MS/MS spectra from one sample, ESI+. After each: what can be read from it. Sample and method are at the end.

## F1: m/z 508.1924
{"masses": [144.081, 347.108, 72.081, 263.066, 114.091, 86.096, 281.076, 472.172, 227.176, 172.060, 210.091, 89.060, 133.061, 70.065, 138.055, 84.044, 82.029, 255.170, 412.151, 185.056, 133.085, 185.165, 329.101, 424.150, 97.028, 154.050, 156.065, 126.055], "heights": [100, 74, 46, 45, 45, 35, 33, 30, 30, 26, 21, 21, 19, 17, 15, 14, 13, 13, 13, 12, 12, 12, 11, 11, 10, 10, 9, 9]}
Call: Precursor loses 2 H2O to 472.172. Small ions: 144.081 C10H10N+, 126.055 C6H8NO2+, 89.060 C4H9O2+, 86.096 C5H12N+, 84.044 C4H6NO+, 82.029 C4H4NO+, 72.081 C4H10N+, 70.065 C4H8N+. Often a marker: 89.060 (polyethylene glycol unit), 86.096 (leucine or isoleucine immonium), 70.065 (proline immonium); isomers are possible. No confident formula. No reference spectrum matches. Eluted at 126 s.

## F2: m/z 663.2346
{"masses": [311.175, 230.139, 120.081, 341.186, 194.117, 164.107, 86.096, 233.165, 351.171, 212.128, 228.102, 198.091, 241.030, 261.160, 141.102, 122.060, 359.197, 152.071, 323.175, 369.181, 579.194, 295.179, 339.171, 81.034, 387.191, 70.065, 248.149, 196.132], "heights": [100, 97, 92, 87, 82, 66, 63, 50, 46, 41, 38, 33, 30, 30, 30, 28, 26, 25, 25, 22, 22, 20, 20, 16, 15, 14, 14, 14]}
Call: Small ions: 152.071 C8H10NO2+, 120.081 C8H10N+, 86.096 C5H12N+, 81.034 C5H5O+, 70.065 C4H8N+. Often a marker: 120.081 (phenylalanine immonium), 86.096 (leucine or isoleucine immonium); isomers are possible. Candidate ion formulas, none certain: C26H39N4O16+ 0.16. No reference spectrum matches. Eluted at 126 s.

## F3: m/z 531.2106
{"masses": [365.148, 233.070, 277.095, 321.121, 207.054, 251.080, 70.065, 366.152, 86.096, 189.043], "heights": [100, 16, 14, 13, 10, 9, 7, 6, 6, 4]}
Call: Small ions: 86.096 C5H12N+, 70.065 C4H8N+. No confident formula. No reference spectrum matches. Eluted at 130 s.

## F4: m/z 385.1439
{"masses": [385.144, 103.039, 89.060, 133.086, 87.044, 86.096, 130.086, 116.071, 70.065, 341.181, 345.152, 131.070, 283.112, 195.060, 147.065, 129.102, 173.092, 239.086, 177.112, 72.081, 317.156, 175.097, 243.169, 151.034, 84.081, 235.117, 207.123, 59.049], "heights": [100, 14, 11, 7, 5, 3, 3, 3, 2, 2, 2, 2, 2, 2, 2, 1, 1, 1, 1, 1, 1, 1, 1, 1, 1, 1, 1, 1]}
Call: Reads as magnesium adduct ion (MgC15H25N2O8+). Eluted at 132 s.

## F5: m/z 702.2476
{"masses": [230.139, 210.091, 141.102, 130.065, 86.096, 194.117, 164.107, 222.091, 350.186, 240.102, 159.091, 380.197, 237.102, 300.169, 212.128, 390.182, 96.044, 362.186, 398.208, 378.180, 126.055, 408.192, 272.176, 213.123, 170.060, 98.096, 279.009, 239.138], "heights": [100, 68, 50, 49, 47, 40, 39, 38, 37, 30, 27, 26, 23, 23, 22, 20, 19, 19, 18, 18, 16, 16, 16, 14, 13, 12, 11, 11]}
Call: Small ions: 159.091 C10H11N2+, 130.065 C9H8N+, 98.096 C6H12N+, 86.096 C5H12N+. Often a marker: 159.091 (tryptophan immonium), 130.065 (indole methylene), 86.096 (leucine or isoleucine immonium); isomers are possible. No confident formula. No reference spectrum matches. Eluted at 133 s.

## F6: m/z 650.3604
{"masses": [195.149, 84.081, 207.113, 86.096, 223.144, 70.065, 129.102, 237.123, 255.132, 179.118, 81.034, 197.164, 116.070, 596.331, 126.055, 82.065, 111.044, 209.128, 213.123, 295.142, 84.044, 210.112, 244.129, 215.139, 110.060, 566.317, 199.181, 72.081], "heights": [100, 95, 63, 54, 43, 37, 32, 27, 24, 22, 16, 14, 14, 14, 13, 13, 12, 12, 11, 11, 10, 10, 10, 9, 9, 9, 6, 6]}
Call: Precursor loses 3 H2O to 596.331. Small ions: 116.070 C5H10NO2+, 86.096 C5H12N+, 84.081 C5H10N+, 84.044 C4H6NO+, 82.065 C5H8N+, 72.081 C4H10N+, 70.065 C4H8N+. Often a marker: 86.096 (leucine or isoleucine immonium), 84.081 (lysine or pipecolate immonium), 70.065 (proline immonium); isomers are possible. No confident formula. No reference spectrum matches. Eluted at 134 s.

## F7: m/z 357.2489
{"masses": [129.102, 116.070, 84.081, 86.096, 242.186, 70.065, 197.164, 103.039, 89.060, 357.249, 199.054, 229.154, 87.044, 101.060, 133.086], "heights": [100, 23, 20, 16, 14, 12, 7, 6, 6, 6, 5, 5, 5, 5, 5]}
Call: [M+H]+ of C17H32N4O4; a weak lead is Lys-Leu-Pro, CC(C)CC(NC(=O)C(N)CCCCN)C(=O)N1CCCC1C(=O)O or something close to it. Likely class: Carboxylic acids and derivatives. Eluted at 136 s.
Chance of each structure for C17H32N4O4 [M+H]+: 0.11 Lys-Leu-Pro, CC(C)CC(NC(=O)C(N)CCCCN)C(=O)N1CCCC1C(=O)O; 0.11 Lys-Ile-Pro, CCC(C)C(NC(=O)C(N)CCCCN)C(=O)N1CCCC1C(=O)O; 0.78 something else
Assigned peaks: 70.065 C4H8N+; 84.081 C5H10N+; 86.096 C5H12N+; 87.044 C4H7O2+; 101.060 C5H9O2+; 103.039 C4H7O3+; 116.070 C5H10NO2+; 129.102 C6H13N2O+; 197.164 C11H21N2O+ loss of C6H12N2O3; 229.154 C11H21N2O3+ loss of C6H12N2O; 242.186 C12H24N3O2+ loss of C5H9NO2; 357.249 precursor

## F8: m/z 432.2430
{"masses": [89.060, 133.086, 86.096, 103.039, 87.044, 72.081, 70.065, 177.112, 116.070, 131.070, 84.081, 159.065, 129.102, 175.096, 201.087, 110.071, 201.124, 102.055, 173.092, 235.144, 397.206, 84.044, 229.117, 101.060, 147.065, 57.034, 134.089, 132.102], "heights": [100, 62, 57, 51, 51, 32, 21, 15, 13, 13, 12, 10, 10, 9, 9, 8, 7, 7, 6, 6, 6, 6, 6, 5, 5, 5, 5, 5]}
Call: Small ions: 116.070 C5H10NO2+, 110.071 C5H8N3+, 103.039 C4H7O3+, 102.055 C4H8NO2+, 89.060 C4H9O2+, 87.044 C4H7O2+, 86.096 C5H12N+, 84.081 C5H10N+, 84.044 C4H6NO+, 72.081 C4H10N+, 70.065 C4H8N+, 57.034 C3H5O+. Often a marker: 89.060 (polyethylene glycol unit), 86.096 (leucine or isoleucine immonium), 70.065 (proline immonium); isomers are possible. No confident formula. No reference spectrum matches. Eluted at 136 s.

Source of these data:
Source: Homo sapiens
Mass spectrometer: Q Exactive
Study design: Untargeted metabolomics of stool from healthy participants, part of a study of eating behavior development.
Material: stool
Method: C18 RP-UHPLC, Q Exactive, positive mode
Extract: ethanol-water (9:1)
Clinical group: healthy
Study: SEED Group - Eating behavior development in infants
